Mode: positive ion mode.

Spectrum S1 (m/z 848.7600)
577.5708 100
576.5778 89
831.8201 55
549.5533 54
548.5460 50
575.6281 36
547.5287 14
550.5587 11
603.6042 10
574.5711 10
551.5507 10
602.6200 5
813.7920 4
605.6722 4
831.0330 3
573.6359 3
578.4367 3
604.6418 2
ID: Best ion formula, uncertain: C53H100NO6+. What was isolated is the M+2 isotope of that ion. RT 68.9 min.

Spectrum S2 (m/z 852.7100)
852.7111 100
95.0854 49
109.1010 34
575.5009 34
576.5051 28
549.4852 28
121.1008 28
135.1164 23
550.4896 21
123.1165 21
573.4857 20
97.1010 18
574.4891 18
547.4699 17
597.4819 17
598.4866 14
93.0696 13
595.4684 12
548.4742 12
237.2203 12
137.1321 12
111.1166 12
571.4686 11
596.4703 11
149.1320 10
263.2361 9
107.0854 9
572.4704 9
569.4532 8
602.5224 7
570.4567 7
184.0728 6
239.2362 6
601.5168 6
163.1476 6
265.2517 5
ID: By mass alone: 163.1476 C12H19+, 149.1320 C11H17+, 137.1321 C10H17+, 135.1164 C10H15+, 123.1165 C9H15+, 121.1008 C9H13+, 111.1166 C8H15+, 109.1010 C8H13+, 107.0854 C8H11+, 97.1010 C7H13+, 95.0854 C7H11+, 93.0696 C7H9+. RT 69.0 min.

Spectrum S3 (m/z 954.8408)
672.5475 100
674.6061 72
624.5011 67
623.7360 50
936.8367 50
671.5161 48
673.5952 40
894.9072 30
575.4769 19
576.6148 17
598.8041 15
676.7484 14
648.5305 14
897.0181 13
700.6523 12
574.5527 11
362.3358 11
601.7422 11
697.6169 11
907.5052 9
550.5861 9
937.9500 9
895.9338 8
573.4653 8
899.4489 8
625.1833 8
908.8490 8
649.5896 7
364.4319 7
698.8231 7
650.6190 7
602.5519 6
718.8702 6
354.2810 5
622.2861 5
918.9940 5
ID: Ion formula C61H112NO6+; adduct and structure open. This scan alone may not settle the call. RT 69.1 min.

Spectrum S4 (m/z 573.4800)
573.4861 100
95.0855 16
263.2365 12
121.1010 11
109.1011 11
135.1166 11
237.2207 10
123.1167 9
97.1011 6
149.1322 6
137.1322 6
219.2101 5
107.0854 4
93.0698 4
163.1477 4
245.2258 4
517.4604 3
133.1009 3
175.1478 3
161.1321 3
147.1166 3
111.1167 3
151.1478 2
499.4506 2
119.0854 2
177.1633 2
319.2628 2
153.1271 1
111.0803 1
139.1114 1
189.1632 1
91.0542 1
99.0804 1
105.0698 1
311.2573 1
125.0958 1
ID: By mass alone: 163.1477 C12H19+, 161.1321 C12H17+, 153.1271 C10H17O+, 151.1478 C11H19+, 149.1322 C11H17+, 147.1166 C11H15+, 139.1114 C9H15O+, 137.1322 C10H17+, 135.1166 C10H15+, 133.1009 C10H13+, 125.0958 C8H13O+, 123.1167 C9H15+, 121.1010 C9H13+, 119.0854 C9H11+, 111.1167 C8H15+, 111.0803 C7H11O+, 109.1011 C8H13+, 107.0854 C8H11+, 105.0698 C8H9+, 99.0804 C6H11O+, 97.1011 C7H13+, 95.0855 C7H11+, 93.0698 C7H9+, 91.0542 C7H7+. Tentative formulas, best first: C32H65N2O6+, score 0.49. RT 69.1 min.

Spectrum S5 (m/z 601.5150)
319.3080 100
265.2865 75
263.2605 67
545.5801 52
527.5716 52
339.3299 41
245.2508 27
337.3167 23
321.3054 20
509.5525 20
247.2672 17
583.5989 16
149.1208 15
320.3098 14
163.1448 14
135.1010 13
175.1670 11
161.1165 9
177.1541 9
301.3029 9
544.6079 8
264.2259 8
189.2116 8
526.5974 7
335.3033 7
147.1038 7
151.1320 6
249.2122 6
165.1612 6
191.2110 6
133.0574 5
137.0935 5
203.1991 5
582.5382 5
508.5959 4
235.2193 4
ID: Best ion formula, uncertain: C39H69O4+. This scan alone may not settle the call. Much of the strong signal is not assigned to this ion. RT 69.1 min.

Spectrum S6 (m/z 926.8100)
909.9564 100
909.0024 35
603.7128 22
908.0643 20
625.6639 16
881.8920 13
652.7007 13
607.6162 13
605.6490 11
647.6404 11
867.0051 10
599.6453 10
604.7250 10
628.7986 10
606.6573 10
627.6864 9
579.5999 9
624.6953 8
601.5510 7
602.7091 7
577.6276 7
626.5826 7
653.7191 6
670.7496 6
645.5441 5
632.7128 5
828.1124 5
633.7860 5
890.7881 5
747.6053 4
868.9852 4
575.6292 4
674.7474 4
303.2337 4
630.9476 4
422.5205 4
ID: Best ion formula, uncertain: C59H108NO6+. RT 69.1 min.

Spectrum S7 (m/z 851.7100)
595.5337 100
597.5234 85 C40H69O3+
571.5253 64 C35H71O5+
623.5371 29
569.4907 28
573.5623 14
575.5518 9
549.6427 7
577.5957 5
599.4982 4 C37H68NaO4+
834.8386 4
578.5382 4
576.5372 3
792.6643 3
547.5476 3
552.5218 3
551.5155 3
596.6763 3
579.6461 3
601.6213 3
553.6442 2
833.8438 2
550.5547 2
625.6307 2
ID: Best ion formula, uncertain: C53H96NaO6+. Likely class: Glycerolipids. This scan alone may not settle the call. Confidence 0.90. RT 69.2 min.

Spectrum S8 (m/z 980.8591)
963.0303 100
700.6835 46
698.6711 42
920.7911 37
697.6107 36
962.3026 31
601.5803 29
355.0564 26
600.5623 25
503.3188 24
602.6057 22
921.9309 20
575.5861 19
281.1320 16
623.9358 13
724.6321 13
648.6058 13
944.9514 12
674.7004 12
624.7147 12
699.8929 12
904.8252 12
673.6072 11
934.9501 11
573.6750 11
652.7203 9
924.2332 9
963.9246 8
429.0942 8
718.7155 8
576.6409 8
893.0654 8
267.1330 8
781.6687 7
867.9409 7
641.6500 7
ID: Best ion formula, uncertain: C63H114NO6+. RT 69.2 min.

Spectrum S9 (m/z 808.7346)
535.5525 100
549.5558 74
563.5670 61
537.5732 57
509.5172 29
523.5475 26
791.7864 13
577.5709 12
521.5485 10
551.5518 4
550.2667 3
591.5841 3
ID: Best ion formula, uncertain: C50H98NO6+. This scan alone may not settle the call. RT 69.2 min.

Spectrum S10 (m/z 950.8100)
933.8601 100
604.5807 79 C43H74N+
605.5894 77 C43H75N+•
603.6044 41 C41H79O2+
651.5664 25 C44H75O3+
650.5518 20
602.5971 19
629.5814 11
628.5635 10 C41H74NO3+
933.1595 8
915.8761 8
601.5897 7 C41H77O2+
649.5732 5 C41H77O5+
677.5529 4
627.5790 4
312.2235 3
653.6805 3
311.2090 3
340.2666 3
676.5521 3
313.3021 3
576.6405 2
339.3133 2
934.8303 2
626.6307 2
652.5840 2
314.2271 2
293.1805 2
577.5762 2
630.6014 2
ID: Best ion formula, uncertain: C61H108NO6+. This scan alone may not settle the call. Confidence 0.74. RT 69.3 min.

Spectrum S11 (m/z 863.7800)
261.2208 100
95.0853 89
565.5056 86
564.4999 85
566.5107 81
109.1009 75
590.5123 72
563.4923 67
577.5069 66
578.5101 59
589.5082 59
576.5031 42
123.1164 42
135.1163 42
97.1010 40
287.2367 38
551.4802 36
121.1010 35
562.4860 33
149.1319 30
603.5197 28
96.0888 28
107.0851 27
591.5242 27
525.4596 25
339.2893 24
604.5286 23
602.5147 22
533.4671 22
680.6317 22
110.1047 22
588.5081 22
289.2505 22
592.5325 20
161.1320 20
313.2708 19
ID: By mass alone: 161.1320 C12H17+, 149.1319 C11H17+, 135.1163 C10H15+, 123.1164 C9H15+, 121.1010 C9H13+, 109.1009 C8H13+, 107.0851 C8H11+, 97.1010 C7H13+, 95.0853 C7H11+. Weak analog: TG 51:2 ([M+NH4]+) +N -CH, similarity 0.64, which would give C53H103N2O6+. RT 69.6 min.

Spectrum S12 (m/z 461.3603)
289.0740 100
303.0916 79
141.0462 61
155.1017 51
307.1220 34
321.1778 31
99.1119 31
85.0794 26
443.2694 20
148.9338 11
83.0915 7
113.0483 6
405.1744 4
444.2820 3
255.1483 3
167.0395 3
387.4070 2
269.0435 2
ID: Ion formula C29H49O4+; adduct and structure open. This scan alone may not settle the call. Much of the strong signal is not assigned to this ion. RT 69.6 min.

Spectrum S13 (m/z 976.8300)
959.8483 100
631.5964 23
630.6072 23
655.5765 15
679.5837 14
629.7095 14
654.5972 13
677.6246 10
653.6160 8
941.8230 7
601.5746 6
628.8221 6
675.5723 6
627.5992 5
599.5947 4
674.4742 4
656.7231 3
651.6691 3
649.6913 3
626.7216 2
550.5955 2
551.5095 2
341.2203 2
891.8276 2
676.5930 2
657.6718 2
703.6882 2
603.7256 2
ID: Best ion formula, uncertain: C63H110NO6+. RT 69.6 min.

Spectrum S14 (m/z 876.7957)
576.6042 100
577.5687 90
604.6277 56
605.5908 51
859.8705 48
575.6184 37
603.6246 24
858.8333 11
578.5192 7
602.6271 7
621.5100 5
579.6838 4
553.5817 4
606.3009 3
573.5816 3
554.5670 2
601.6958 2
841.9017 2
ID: Best ion formula, uncertain: C55H106NO6+. This scan alone may not settle the call. RT 69.7 min.

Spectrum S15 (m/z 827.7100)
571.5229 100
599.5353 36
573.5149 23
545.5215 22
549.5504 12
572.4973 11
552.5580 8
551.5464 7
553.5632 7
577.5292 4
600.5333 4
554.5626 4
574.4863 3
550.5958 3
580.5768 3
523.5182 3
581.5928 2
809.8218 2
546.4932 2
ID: Ion formula C51H96NaO6+; adduct and structure open. This scan alone may not settle the call. RT 69.7 min.

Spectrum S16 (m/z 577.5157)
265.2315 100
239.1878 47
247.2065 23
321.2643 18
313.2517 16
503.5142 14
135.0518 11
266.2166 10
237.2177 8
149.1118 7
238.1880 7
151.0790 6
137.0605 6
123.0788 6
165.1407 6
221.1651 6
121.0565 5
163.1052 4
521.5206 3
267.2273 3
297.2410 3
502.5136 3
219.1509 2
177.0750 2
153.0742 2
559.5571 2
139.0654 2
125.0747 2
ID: Ion formula C37H69O4+; adduct and structure open. This scan alone may not settle the call. RT 69.7 min.

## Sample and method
Source: Mus musculus
Mass spectrometer: LTQ Orbitrap Velos
Study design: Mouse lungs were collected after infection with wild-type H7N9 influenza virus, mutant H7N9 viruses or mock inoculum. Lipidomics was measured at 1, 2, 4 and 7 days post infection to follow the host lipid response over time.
Run details: treatment: mock infection (PBS); time: 4 days; method: lipidomics LC-MS/MS positive mode, LTQ Orbitrap Velos; material: lung
Data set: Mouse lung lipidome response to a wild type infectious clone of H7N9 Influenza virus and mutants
